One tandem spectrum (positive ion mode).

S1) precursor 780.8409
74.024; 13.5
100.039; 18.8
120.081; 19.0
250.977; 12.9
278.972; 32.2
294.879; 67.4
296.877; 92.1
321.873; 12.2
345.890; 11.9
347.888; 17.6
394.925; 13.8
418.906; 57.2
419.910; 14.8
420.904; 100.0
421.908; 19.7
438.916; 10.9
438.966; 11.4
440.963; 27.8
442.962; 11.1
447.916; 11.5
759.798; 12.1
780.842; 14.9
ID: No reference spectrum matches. Formula: undetermined. Low-mass fragments fit 120.081 C8H10N+, 100.039 C4H6NO2+, 74.024 C2H4NO2+. Commonly read as 120.081 (phenylalanine immonium), though other structures fit. RT = 7.4 min

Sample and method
Sample origin: Suberea (sponge)
Setting: Solomon Islands
Method: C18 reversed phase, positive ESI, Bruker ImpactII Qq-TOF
Extract: dichloromethane-methanol (1:1)
Material: frozen sponge tissue
Data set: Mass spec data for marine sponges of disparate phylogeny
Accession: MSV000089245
